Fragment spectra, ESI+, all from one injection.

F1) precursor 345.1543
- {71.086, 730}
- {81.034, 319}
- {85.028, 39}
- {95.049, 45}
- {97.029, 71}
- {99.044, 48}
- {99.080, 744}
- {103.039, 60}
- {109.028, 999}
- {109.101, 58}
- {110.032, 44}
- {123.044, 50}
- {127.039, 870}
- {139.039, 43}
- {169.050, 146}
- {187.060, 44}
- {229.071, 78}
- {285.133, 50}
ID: Tentative composition C16H25O8+. Retention 536 s.
Peak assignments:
- 285.133 C14H21O6+
- 229.071 C10H13O6+
- 187.060 C8H11O5+
- 169.050 C8H9O4+
- 139.039 C7H7O3+
- 127.039 C6H7O3+
- 123.044 C7H7O2+
- 109.101 C8H13+
- 109.028 C6H5O2+
- 103.039 C4H7O3+
- 99.080 C6H11O+
- 99.044 C5H7O2+
- 97.029 C5H5O2+
- 95.049 C6H7O+
- 81.034 C5H5O+
- 71.086 C5H11+

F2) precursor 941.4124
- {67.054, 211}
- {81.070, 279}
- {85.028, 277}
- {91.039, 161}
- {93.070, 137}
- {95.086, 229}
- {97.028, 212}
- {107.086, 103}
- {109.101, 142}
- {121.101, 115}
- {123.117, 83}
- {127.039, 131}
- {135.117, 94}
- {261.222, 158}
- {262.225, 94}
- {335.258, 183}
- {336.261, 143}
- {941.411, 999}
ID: Ion C44H70KO19+, likely [M+K]+ of C44H70O19; structure open. Another ion of the same compound would help confirm this. Retention 536 s.
Peak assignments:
- 941.411 precursor
- 335.258 C21H35O3+
- 261.222 C18H29O+
- 135.117 C10H15+
- 127.039 C6H7O3+
- 123.117 C9H15+
- 121.101 C9H13+
- 109.101 C8H13+
- 107.086 C8H11+
- 97.028 C5H5O2+
- 95.086 C7H11+
- 93.070 C7H9+
- 91.039 C3H7O3+
- 85.028 C4H5O2+
- 81.070 C6H9+
- 67.054 C5H7+

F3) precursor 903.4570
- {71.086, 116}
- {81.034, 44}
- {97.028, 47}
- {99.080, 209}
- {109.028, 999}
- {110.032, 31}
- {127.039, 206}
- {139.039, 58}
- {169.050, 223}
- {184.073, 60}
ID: Fragments with one fitting formula: 169.050 C8H9O4+, 139.039 C7H7O3+, 127.039 C6H7O3+, 109.028 C6H5O2+, 99.080 C6H11O+, 71.086 C5H11+. Retention 536 s.

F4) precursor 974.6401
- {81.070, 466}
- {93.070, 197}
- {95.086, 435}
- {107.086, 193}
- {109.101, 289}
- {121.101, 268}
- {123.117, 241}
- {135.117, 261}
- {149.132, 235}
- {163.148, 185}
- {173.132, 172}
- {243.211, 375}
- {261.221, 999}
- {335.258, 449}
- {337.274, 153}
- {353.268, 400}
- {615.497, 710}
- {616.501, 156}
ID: Fragments with one fitting formula: 173.132 C13H17+, 163.148 C12H19+, 149.132 C11H17+, 135.117 C10H15+, 123.117 C9H15+, 121.101 C9H13+, 109.101 C8H13+, 107.086 C8H11+, 95.086 C7H11+, 93.070 C7H9+, 81.070 C6H9+. Retention 538 s.

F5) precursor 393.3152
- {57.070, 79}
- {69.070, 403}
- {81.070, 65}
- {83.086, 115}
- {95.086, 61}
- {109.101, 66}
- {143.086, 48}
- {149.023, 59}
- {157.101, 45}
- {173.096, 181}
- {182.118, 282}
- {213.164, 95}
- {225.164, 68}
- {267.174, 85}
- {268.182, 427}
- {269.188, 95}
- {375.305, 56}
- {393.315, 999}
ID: [M+H]+ of C28H40O; best candidate, uncertain: Ergosta-4,6,8(14),22-tetraen-3-one, CC(C)C(C)C=CC(C)C1CCC2=C3C=CC4=CC(=O)CCC4(C)C3CCC21C. Retention 539 s.
Structure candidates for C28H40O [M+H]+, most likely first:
- Ergosta-4,6,8(14),22-tetraen-3-one, CC(C)C(C)C=CC(C)C1CCC2=C3C=CC4=CC(=O)CCC4(C)C3CCC21C, p=0.64
- other, p=0.36
Peak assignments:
- 393.315 precursor
- 375.305 C28H39+
- 268.182 C19H24O+•
- 267.174 C19H23O+
- 225.164 C17H21+
- 213.164 C16H21+
- 173.096 C12H13O+
- 157.101 C12H13+
- 143.086 C11H11+
- 109.101 C8H13+
- 95.086 C7H11+
- 83.086 C6H11+
- 81.070 C6H9+
- 69.070 C5H9+
- 57.070 C4H9+

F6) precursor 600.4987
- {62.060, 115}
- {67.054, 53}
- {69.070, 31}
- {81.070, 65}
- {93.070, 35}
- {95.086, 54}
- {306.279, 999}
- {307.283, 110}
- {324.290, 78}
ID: Ion formula C38H66NO4+; adduct and structure open. A better scan would help confirm this. Retention 539 s.
Peak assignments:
- 324.290 C20H38NO2+
- 306.279 C20H36NO+
- 95.086 C7H11+
- 81.070 C6H9+
- 67.054 C5H7+
- 62.060 C2H8NO+

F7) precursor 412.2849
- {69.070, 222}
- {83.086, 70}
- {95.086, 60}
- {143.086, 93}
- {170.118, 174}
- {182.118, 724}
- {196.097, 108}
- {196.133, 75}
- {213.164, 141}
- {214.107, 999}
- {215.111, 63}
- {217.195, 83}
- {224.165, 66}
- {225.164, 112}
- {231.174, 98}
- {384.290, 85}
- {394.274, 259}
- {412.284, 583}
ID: Ion formula C26H38NO3+; adduct and structure open. Likely class: Prenol lipids. Retention 540 s.
Peak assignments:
- 412.284 precursor
- 394.274 C26H36NO2+
- 384.290 C25H38NO2+
- 231.174 C16H23O+
- 225.164 C17H21+
- 224.165 C13H22NO2+
- 217.195 C16H25+
- 213.164 C16H21+
- 196.133 C11H18NO2+
- 196.097 C10H14NO3+
- 182.118 C10H16NO2+
- 170.118 C9H16NO2+
- 143.086 C11H11+
- 95.086 C7H11+
- 83.086 C6H11+
- 69.070 C5H9+

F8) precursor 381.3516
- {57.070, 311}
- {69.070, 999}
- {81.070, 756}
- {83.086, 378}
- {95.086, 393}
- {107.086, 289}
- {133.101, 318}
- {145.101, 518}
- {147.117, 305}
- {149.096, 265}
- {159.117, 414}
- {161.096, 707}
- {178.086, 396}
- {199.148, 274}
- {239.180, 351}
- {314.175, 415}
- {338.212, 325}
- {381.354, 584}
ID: Ion C28H45+, likely [M+H-2H2O]+ of C28H48O2; structure open. Likely class: Steroids and steroid derivatives. Retention 540 s.
Peak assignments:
- 381.354 precursor
- 239.180 C18H23+
- 199.148 C15H19+
- 159.117 C12H15+
- 147.117 C11H15+
- 145.101 C11H13+
- 133.101 C10H13+
- 107.086 C8H11+
- 95.086 C7H11+
- 83.086 C6H11+
- 81.070 C6H9+
- 69.070 C5H9+
- 57.070 C4H9+

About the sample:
Instrument: Q Exactive
Sample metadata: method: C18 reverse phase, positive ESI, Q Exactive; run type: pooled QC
Data set: Chemical and Genetic Fungal Diversity
Accession: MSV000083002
